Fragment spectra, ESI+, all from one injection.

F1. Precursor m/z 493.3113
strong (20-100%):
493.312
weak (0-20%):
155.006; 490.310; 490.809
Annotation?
Best ion formula, uncertain: C26H46NaO7+. This scan alone may not settle the call. RT = 7.1 min

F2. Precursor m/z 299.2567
strong (20-100%):
71.085 [C5H11+]; 81.069 [C6H9+]; 91.051; 95.084 [C7H11+]; 105.068 [C8H9+]; 107.085 [C8H11+]; 109.100 [C8H13+]; 123.116 [C9H15+]; 133.100 [C10H13+]; 141.125 [C9H17O+]
Annotation?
[M+H]+ of C18H34O3; best candidate, uncertain: 10-Oxooctadecanoic acid, CCCCCCCCC(=O)CCCCCCCCC(=O)O. RT = 7.2 min.
Structure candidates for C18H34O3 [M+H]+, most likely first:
  10-Oxooctadecanoic acid, CCCCCCCCC(=O)CCCCCCCCC(=O)O, p=65%
  something else, p=35%

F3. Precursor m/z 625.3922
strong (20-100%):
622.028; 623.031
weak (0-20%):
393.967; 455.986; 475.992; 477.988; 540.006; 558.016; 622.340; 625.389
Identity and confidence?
Ion formula C32H58NaO10+; adduct and structure open. Another ion of the same compound would help confirm this. Some main peaks are unassigned, so the spectrum may be mixed. RT = 7.3 min

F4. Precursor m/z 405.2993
strong (20-100%):
151.074 [C9H11O2+]
weak (0-20%):
123.081; 152.079; 153.082; 191.108; 205.122; 387.286
Annotation?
Ion formula C25H41O4+; adduct and structure open. This scan alone may not settle the call. RT = 7.4 min.
Structure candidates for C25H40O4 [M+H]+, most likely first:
  11'-Carboxy-gamma-chromanol, Cc1c(O)cc2c(c1C)OC(C)(CCCC(C)CCCC(C)CCC(=O)O)CC2, p=17%
  something else, p=83%

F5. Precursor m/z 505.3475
strong (20-100%):
505.349 [C28H50NaO6+ (precursor)]
weak (0-20%):
111.041 [C4H8NaO2+]; 127.037; 156.072; 171.061 [C6H12NaO4+]; 177.050 [C8H10NaO3+]; 199.094 [C10H15O4+]; 215.087 [C8H16NaO5+]; 449.275; 503.305
Annotation?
Ion C28H50NaO6+, likely [M+Na]+ of C28H50O6; structure open. RT = 7.6 min

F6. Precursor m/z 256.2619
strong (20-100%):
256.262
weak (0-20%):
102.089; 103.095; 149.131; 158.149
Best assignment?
Best ion formula, uncertain: C16H34NO+. RT = 7.7 min

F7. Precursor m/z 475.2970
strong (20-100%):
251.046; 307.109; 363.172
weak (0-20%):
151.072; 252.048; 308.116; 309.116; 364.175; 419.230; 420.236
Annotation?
Ion C28H44O4P+, likely [M+H]+ of C28H43O4P; structure open. RT = 7.8 min

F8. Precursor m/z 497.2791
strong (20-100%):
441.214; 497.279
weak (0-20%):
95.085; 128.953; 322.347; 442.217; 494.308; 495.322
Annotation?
Best ion formula, uncertain: C32H37N2O3+. This scan alone may not settle the call. RT = 7.8 min

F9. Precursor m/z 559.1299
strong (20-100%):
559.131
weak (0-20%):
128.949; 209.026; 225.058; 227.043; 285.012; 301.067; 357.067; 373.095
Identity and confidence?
Reads as siloxane background ion. This scan alone may not settle the call. RT = 8.3 min

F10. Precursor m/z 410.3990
strong (20-100%):
228.231 [C14H30NO+]
weak (0-20%):
67.050; 98.099; 210.222; 211.223; 229.234; 230.237; 410.396 [C26H52NO2+ (precursor)]
Which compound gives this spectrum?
Ion formula C26H52NO2+; adduct and structure open. This scan alone may not settle the call. RT = 9.5 min

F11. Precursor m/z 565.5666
strong (20-100%):
282.278 [C18H36NO+]; 283.281; 299.305 [C18H39N2O+]; 310.310 [C20H40NO+]; 311.313
weak (0-20%):
281.294 [C18H37N2+]; 309.326; 327.337; 328.340; 565.571
Identity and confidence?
Likely N-[2-(hexadecanoylamino)ethyl]octadecanamide, CCCCCCCCCCCCCCCCCC(=O)NCCNC(=O)CCCCCCCCCCCCCCC or a close isomer (C36H72N2O2, [M+H]+). RT = 9.5 min.
Structure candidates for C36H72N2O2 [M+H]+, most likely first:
  N-[2-(hexadecanoylamino)ethyl]octadecanamide, CCCCCCCCCCCCCCCCCC(=O)NCCNC(=O)CCCCCCCCCCCCCCC, p=73%
  something else, p=27%

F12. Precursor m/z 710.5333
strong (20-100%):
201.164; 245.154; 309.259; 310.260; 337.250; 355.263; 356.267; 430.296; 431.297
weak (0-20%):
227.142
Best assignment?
Best ion formula, uncertain: C44H72NO6+. Another ion of the same compound would help confirm this. RT = 9.6 min

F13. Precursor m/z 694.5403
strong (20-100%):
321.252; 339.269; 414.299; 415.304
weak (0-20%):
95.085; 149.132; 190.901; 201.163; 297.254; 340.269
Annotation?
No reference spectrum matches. Formula: undetermined. By mass alone: 149.132 C11H17+, 95.085 C7H11+. RT = 9.6 min

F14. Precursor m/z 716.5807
strong (20-100%):
323.274; 341.283 [C24H37O+]; 416.315 [C26H42NO3+]; 417.319; 713.443
weak (0-20%):
163.146 [C12H19+]; 177.125 [C12H17O+]; 324.275; 342.288; 714.454
Which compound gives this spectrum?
Best ion formula, uncertain: C44H78NO6+. RT = 9.6 min.
Structure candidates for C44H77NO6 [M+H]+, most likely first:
  CCCCCCC(O)CCCCCCCCCCC(=O)OC1CCC2(C)C(CCC3C2CCC2(C)C(C(C)CCC(=O)NCC(=O)O)CCC32)C1 (in silico), p=18%
  something else, p=82%

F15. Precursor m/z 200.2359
strong (20-100%):
116.141 [C7H18N+]; 200.235 [C13H30N+ (precursor)]
weak (0-20%):
163.030
Identity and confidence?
Best ion formula, uncertain: C13H30N+. Class: Organonitrogen compounds. RT = 9.8 min

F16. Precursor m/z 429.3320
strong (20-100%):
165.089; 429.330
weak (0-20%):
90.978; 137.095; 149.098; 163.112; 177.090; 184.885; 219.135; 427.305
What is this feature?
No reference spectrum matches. Formula candidates: C23H45N2O5+ (score 0.14, explains 61%). RT = 9.8 min

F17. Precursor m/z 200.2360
strong (20-100%):
200.237 [C13H30N+ (precursor)]
weak (0-20%):
116.141 [C7H18N+]; 188.036
What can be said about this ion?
Ion formula C13H30N+; adduct and structure open. RT = 9.8 min

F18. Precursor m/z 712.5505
strong (20-100%):
339.268; 414.299 [C26H40NO3+]; 415.304
weak (0-20%):
158.080 [C7H12NO3+]; 201.164; 215.179 [C16H23+]; 321.256 [C24H33+]; 340.273; 454.288 [C28H40NO4+]; 710.529
Best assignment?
[M+H]+ of C44H73NO6; a weak lead is CCCCCC=CCC=CCCCCCCCC(=O)OC1CCC2(C)C(CCC3C2CC(O)C2(C)C(C(C)CCC(=O)NCC(=O)O)CCC32)C1 or something close to it. This scan alone may not settle the call. RT = 9.8 min.
Structure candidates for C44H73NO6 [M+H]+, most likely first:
  CCCCCC=CCC=CCCCCCCCC(=O)OC1CCC2(C)C(CCC3C2CC(O)C2(C)C(C(C)CCC(=O)NCC(=O)O)CCC32)C1, p=54%
  something else, p=46%

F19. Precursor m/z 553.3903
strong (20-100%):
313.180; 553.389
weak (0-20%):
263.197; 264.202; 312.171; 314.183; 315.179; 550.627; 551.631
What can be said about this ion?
Ion C30H58NaO5S+, likely [M+Na]+ of C30H58O5S; structure open. RT = 9.8 min.
Structure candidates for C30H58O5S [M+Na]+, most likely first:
  Didodecyl 3,3'-sulphinylbispropionate, CCCCCCCCCCCCOC(=O)CC[S+]([O-])CCC(=O)OCCCCCCCCCCCC, p=37%
  something else, p=63%

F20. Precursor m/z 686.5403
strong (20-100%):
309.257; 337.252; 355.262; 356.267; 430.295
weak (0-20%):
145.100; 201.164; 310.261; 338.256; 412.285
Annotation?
Ion C42H72NO6+, likely [M+H]+ of C42H71NO6; structure open. RT = 9.9 min

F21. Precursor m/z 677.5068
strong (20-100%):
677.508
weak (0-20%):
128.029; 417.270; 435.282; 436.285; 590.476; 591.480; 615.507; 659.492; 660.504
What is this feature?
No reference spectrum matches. Formula candidates: C39H69N2O7+ (score 0.16, explains 73%). Losses from the precursor: H2O to 659.492. RT = 10.0 min

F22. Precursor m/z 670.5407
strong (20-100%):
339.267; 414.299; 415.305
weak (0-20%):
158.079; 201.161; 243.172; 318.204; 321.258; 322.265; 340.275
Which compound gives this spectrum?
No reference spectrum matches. Formula: undetermined. RT = 10.0 min

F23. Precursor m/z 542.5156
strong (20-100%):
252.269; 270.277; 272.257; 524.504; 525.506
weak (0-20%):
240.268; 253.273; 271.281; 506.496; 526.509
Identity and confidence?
Best ion formula, uncertain: C33H68NO4+. This scan alone may not settle the call. RT = 10.1 min

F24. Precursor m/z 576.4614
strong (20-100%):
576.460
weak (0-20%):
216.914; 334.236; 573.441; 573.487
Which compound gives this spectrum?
Best ion formula, uncertain: C35H62NO5+. RT = 10.2 min

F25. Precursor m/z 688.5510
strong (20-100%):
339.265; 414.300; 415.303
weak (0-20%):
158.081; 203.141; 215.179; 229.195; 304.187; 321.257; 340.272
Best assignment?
Best ion formula, uncertain: C42H74NO6+. RT = 10.2 min

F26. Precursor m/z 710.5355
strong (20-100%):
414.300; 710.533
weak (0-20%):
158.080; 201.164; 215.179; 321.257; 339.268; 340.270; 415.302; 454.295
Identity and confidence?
Best ion formula, uncertain: C44H72NO6+. This scan alone may not settle the call. RT = 10.2 min

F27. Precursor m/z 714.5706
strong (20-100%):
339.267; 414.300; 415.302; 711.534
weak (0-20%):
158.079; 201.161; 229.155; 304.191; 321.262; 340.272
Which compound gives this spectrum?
Best ion formula, uncertain: C44H76NO6+. This scan alone may not settle the call. RT = 10.2 min

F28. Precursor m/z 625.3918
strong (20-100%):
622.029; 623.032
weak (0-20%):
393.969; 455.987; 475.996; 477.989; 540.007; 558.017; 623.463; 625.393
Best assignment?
Best ion formula, uncertain: C32H58NaO10+. Another ion of the same compound would help confirm this. Some main peaks are unassigned, so the spectrum may be mixed. RT = 10.3 min

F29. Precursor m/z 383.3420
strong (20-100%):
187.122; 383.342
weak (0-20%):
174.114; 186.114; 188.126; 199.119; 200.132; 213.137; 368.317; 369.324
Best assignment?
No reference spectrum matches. Formula candidates: C26H43N2+ (score 0.61, explains 77%). If C26H43N2+: main product ions: 369.324 C25H41N2+, 213.137 C14H17N2+, 187.122 C12H15N2+. RT = 10.4 min

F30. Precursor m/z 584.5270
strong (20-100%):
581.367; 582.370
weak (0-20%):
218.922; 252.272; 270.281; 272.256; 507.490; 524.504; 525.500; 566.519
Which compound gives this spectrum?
Best ion formula, uncertain: C35H70NO5+. This scan alone may not settle the call. Some main peaks are unassigned, so the spectrum may be mixed. RT = 10.5 min

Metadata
Organism: Homo sapiens
Mass spectrometer: maXis
Preparation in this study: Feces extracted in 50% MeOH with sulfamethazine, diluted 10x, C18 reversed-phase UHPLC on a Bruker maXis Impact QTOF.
Sample: material: feces; method: C18 RP-UHPLC, Bruker maXis Impact; clinical group: HIV infection with opioid and methamphetamine addiction; treatment: no buffer; extract: 50% methanol
Dataset: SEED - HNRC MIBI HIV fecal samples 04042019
Tags: CMI, SEED, HIV, fecal, Human
